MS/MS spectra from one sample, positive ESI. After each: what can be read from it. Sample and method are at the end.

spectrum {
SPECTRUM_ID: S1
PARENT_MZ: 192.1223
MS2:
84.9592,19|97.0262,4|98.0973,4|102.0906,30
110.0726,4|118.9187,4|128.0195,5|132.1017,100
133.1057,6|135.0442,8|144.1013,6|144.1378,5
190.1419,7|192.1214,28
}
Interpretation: Likely formula C8H17NO4 ([M+H]+, ion C8H18NO4+). tR 14 s.
Assigned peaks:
- 102.0906 C5H12NO+ (C3H6O3 lost)
- 132.1017 C6H14NO2+ (C2H4O2 lost)
- 144.1013 C7H14NO2+ (CH4O2 lost)
- 192.1214 C8H18NO4+ (precursor)

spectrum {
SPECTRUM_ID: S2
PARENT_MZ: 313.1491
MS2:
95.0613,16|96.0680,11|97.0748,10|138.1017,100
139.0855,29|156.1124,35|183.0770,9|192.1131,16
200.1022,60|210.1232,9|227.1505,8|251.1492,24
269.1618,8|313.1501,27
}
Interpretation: Small ions: 156.1124 C7H14N3O+, 138.1017 C7H12N3+. Formula: undetermined. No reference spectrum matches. tR 19 s.

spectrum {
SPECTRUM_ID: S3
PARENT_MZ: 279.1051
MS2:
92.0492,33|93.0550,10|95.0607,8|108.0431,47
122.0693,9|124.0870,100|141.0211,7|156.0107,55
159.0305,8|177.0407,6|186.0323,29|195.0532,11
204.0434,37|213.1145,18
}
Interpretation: Small ions: 95.0607 C5H7N2+, 92.0492 C6H6N+. Formula: undetermined. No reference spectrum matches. tR 172 s.

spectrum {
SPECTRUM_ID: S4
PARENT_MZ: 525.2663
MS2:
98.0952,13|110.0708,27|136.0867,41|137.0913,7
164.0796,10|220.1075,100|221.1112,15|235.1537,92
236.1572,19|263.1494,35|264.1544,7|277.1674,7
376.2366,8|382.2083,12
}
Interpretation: Small ions: 98.0952 C6H12N+. Formula: undetermined. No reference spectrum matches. tR 175 s.

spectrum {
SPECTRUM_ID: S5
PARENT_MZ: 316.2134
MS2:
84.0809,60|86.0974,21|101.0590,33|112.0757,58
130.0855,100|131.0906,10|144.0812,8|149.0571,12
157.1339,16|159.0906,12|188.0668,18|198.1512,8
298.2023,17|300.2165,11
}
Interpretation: Tentative composition C16H30NO5+. tR 193 s.
Assigned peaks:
- 84.0809 C5H10N+
- 101.0590 C5H9O2+
- 112.0757 C6H10NO+
- 130.0855 C6H12NO2+ (C10H18O3 lost)
- 144.0812 C10H10N+ (C6H20O5 lost)

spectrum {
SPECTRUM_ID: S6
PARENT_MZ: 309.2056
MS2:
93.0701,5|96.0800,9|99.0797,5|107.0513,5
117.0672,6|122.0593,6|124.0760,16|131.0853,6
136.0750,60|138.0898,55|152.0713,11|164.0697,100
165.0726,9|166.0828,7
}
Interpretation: Tentative composition C18H29O4+. The call may need more than this one scan. Much of the strong signal is not assigned to this ion. tR 211 s.

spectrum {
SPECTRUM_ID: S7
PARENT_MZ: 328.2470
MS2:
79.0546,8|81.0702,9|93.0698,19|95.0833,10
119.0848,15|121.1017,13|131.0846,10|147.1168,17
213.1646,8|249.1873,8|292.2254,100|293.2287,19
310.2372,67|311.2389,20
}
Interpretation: Tentatively the lipid NAE 16:2;O2 (C18H33NO4, [M+H]+). tR 315 s.
Assigned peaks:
- 79.0546 C6H7+
- 81.0702 C6H9+
- 93.0698 C7H9+
- 119.0848 C9H11+
- 121.1017 C9H13+
- 131.0846 C10H11+ (C8H23NO4 lost)
- 147.1168 C11H15+ (C7H19NO4 lost)
- 292.2254 C18H30NO2+ (2 H2O lost)
- 310.2372 C18H32NO3+ (H2O lost)

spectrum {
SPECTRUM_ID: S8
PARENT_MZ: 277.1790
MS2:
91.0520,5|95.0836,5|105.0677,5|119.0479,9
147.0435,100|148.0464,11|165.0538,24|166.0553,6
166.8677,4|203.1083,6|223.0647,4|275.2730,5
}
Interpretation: Tentative composition C17H25O3+. The call may need more than this one scan. tR 378 s.
Assigned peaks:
- 119.0479 C8H7O+ (C9H18O2 lost)
- 147.0435 C9H7O2+ (C8H18O lost)
- 165.0538 C9H9O3+ (C8H16 lost)

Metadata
Sample origin: Acinonyx jubatus
Acquired on: maXis
Treatment: pre-transition diet
Material: feces
Health: healthy
Title: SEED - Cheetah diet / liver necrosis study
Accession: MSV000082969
